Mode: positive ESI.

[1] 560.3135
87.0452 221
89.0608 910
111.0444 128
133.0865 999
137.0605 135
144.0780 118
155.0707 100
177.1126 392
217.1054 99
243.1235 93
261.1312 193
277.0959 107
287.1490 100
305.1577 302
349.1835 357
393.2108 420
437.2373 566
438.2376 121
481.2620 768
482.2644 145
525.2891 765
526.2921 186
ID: Small ions: 89.0608 C4H9O2+, 87.0452 C4H7O2+. Often a marker: 89.0608 (polyethylene glycol unit); isomers are possible. No formula scored well. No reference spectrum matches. Elutes at 284 s.

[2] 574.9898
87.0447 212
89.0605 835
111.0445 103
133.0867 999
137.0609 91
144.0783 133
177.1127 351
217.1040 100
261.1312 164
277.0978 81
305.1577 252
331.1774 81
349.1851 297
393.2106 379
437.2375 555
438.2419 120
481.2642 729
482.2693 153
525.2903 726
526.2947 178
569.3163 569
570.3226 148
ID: Small ions: 137.0609 C8H9O2+, 89.0605 C4H9O2+, 87.0447 C4H7O2+. Often a marker: 89.0605 (polyethylene glycol unit); isomers are possible. No formula scored well. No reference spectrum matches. Elutes at 285 s.

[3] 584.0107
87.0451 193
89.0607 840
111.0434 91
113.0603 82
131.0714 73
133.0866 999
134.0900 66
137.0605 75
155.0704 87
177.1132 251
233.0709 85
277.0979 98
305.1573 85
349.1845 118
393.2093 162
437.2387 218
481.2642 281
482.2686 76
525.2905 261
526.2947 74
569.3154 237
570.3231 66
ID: Small ions: 131.0714 C6H11O3+, 113.0603 C6H9O2+, 89.0607 C4H9O2+, 87.0451 C4H7O2+. Often a marker: 89.0607 (polyethylene glycol unit); isomers are possible. No formula scored well. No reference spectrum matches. Elutes at 286 s.

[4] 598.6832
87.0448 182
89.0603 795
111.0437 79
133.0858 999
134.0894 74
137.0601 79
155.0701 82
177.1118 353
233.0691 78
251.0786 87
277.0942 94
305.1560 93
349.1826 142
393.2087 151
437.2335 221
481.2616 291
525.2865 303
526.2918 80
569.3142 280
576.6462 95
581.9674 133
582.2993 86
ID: Small ions: 89.0603 C4H9O2+, 87.0448 C4H7O2+. Often a marker: 89.0603 (polyethylene glycol unit); isomers are possible. No formula scored well. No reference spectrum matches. Elutes at 288 s.

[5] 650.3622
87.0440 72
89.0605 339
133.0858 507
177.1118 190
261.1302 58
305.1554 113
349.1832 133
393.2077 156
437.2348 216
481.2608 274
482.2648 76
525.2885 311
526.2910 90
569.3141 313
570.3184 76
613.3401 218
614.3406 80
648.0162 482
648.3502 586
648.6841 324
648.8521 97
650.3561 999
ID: Small ions: 89.0605 C4H9O2+, 87.0440 C4H7O2+. Often a marker: 89.0605 (polyethylene glycol unit); isomers are possible. No formula scored well. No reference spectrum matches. Elutes at 291 s.

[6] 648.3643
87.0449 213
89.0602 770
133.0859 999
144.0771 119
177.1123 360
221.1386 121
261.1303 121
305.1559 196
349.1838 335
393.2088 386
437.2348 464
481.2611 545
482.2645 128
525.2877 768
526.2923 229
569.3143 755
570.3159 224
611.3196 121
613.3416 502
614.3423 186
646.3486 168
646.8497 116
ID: Small ions: 89.0602 C4H9O2+, 87.0449 C4H7O2+. Often a marker: 89.0602 (polyethylene glycol unit); isomers are possible. No formula scored well. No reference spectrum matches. Elutes at 292 s.

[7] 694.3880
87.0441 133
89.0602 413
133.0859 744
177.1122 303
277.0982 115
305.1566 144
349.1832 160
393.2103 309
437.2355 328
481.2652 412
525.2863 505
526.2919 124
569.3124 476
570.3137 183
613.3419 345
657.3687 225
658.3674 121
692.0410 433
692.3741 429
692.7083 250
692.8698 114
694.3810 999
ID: Precursor loses 2 H2O to 658.3674. Small ions: 89.0602 C4H9O2+, 87.0441 C4H7O2+. Often a marker: 89.0602 (polyethylene glycol unit); isomers are possible. No formula scored well. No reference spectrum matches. Elutes at 295 s.

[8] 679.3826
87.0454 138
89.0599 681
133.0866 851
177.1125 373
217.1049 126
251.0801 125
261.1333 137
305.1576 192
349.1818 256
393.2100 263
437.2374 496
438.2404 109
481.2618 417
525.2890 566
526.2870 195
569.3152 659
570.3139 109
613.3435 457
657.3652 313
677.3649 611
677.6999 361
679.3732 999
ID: Small ions: 89.0599 C4H9O2+. Often a marker: 89.0599 (polyethylene glycol unit); isomers are possible. No formula scored well. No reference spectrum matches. Elutes at 295 s.

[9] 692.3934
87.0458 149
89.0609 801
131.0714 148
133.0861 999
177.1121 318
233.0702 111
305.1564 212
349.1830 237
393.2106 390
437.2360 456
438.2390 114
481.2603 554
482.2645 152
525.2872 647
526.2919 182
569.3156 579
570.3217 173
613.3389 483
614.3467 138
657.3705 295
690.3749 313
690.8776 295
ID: Precursor loses C6H6 to 614.3467. Small ions: 131.0714 C6H11O3+, 89.0609 C4H9O2+. Often a marker: 89.0609 (polyethylene glycol unit); isomers are possible. Candidate ion formulas, none certain: C37H59NO9P+ 0.08. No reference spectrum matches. Elutes at 295 s.

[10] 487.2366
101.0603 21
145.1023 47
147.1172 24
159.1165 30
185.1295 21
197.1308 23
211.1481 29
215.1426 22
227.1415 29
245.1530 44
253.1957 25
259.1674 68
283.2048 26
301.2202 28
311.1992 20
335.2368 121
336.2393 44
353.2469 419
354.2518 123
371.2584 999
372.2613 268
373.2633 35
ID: Best ion formula, uncertain: C24H39O8S+. This scan alone may not settle the call. Elutes at 303 s.

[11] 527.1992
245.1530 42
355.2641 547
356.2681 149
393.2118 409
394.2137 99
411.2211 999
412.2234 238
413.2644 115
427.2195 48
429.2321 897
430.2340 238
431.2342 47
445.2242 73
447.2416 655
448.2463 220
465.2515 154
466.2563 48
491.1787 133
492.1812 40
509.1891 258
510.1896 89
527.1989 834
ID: Precursor loses H2O to 509.1891, 2 H2O to 491.1787, SO3 to 447.2416. Candidate ion formulas, none certain: C23H35N4O6S2+ 0.13. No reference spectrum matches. Elutes at 308 s.

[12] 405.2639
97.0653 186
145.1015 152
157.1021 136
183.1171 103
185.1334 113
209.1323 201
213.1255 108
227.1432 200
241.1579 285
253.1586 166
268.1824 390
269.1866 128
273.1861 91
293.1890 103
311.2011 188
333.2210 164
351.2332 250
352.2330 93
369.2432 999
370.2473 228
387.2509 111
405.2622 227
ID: Tentatively 7alpha,12alpha-dihydroxy-3-oxochol-4-en-24-oate, CC(CCC(=O)O)C1CCC2C3C(O)CC4=CC(=O)CCC4(C)C3CC(O)C12C or a related isomer (C24H36O5, [M+H]+). Likely class: Steroids and steroid derivatives. (p = 0.51). Elutes at 316 s.
Peaks:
  m/z 405.2622 C24H37O5+ precursor
  m/z 387.2509 C24H35O4+ loss of H2O
  m/z 369.2432 C24H33O3+ loss of 2 H2O
  m/z 351.2332 C24H31O2+ loss of 3 H2O
  m/z 333.2210 C24H29O+ loss of H8O4
  m/z 311.2011 C21H27O2+ loss of C3H10O3
  m/z 293.1890 C21H25O+
  m/z 273.1861 C18H25O2+
  m/z 268.1824 C19H24O+•
  m/z 241.1579 C17H21O+
  m/z 227.1432 C16H19O+
  m/z 209.1323 C16H17+
  m/z 185.1334 C14H17+
  m/z 183.1171 C14H15+
  m/z 157.1021 C12H13+
  m/z 145.1015 C11H13+
  m/z 97.0653 C6H9O+
Structure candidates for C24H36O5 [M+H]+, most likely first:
  7alpha,12alpha-dihydroxy-3-oxochol-4-en-24-oate, CC(CCC(=O)O)C1CCC2C3C(O)CC4=CC(=O)CCC4(C)C3CC(O)C12C 36%
  3alpha,12alpha-Dihydroxy-6-oxo-5beta-chol-7-en-24-oic Acid, CC(CCC(=O)O)C1CCC2C3=CC(=O)C4CC(O)CCC4(C)C3CC(O)C21C 12%
  something else 52%

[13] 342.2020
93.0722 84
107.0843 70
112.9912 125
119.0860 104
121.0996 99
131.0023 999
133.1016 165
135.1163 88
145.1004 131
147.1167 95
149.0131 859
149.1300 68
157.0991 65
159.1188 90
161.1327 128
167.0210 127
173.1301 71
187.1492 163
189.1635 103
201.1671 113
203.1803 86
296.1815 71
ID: Small ions: 161.1327 C12H17+, 147.1167 C11H15+, 119.0860 C9H11+. No formula scored well. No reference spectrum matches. Elutes at 323 s.

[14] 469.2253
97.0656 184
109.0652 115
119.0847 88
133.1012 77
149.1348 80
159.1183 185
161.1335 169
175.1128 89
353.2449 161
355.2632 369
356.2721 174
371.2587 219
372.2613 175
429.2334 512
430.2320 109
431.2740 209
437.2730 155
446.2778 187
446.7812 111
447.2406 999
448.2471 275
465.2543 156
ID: Best ion formula, uncertain: C24H37O7S+. This scan alone may not settle the call. Much of the strong signal is not assigned to this ion. Elutes at 328 s.

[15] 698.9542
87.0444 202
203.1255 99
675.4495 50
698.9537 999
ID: Likely siloxane background ion. This scan alone may not settle the call. (p = 0.93). Elutes at 586 s.

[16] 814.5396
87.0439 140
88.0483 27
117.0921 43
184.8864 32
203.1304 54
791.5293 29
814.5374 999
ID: Best ion formula, uncertain: C47H77NO8P+. (p = 0.63). Elutes at 624 s.
Peaks:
  m/z 814.5374 C47H77NO8P+ precursor
  m/z 203.1304 C13H17NO+•
  m/z 117.0921 C6H13O2+
  m/z 87.0439 C4H7O2+

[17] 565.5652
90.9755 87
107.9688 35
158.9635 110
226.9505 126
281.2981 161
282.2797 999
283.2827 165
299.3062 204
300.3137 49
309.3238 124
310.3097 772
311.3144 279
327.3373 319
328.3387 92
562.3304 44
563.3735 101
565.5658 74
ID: Best ion formula, uncertain: C36H73N2O2+. This spectrum alone may not be enough to confirm it. (p = 0.77). Elutes at 634 s.
Peaks:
  m/z 565.5658 C36H73N2O2+ precursor
  m/z 327.3373 C20H43N2O+
  m/z 310.3097 C20H40NO+
  m/z 299.3062 C18H39N2O+
  m/z 282.2797 C18H36NO+
Structure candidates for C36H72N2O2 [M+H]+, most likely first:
  N-[2-(hexadecanoylamino)ethyl]octadecanamide, CCCCCCCCCCCCCCCCCC(=O)NCCNC(=O)CCCCCCCCCCCCCCC 11%
  CCCCCCCCCCCCCCCC(=O)NCCN(CC)C(=O)CCCCCCCCCCCCCCC (in silico) 5%
  something else 84%

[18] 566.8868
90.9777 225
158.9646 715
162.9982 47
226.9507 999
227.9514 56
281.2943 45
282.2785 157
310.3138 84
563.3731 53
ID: Likely inorganic or metal-containing ion. (p = 0.80). Elutes at 672 s.

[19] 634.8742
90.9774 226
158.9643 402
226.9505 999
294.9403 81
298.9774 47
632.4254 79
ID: Likely inorganic or metal-containing ion. (p = 0.80). Elutes at 687 s.

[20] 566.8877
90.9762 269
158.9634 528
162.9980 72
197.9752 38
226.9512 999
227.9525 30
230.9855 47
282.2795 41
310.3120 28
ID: Likely inorganic or metal-containing ion. (p = 0.80). Elutes at 705 s.

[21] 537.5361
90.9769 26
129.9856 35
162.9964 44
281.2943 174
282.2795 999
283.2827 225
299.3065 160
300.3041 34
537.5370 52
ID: Tentatively N-[2-(hexadecanoylamino)ethyl]hexadecanamide, CCCCCCCCCCCCCCCC(=O)NCCNC(=O)CCCCCCCCCCCCCCC or a related isomer (C34H68N2O2, [M+H]+). Likely class: Fatty Acyls. (p = 0.68). Elutes at 710 s.
Peaks:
  m/z 537.5370 C34H69N2O2+ precursor
  m/z 299.3065 C18H39N2O+
  m/z 282.2795 C18H36NO+
  m/z 281.2943 C18H37N2+
Structure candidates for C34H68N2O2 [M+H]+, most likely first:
  N-[2-(hexadecanoylamino)ethyl]hexadecanamide, CCCCCCCCCCCCCCCC(=O)NCCNC(=O)CCCCCCCCCCCCCCC 68%
  something else 32%

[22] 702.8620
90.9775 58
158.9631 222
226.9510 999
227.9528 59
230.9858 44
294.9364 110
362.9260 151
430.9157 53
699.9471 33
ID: Probably not a sample metabolite as such: salt cluster ion, C7H14O21P2Na9+. This scan alone may not settle the call. (p = 0.80). Elutes at 715 s.

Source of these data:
Organism: Mus musculus
Mass spectrometer: maXis
Study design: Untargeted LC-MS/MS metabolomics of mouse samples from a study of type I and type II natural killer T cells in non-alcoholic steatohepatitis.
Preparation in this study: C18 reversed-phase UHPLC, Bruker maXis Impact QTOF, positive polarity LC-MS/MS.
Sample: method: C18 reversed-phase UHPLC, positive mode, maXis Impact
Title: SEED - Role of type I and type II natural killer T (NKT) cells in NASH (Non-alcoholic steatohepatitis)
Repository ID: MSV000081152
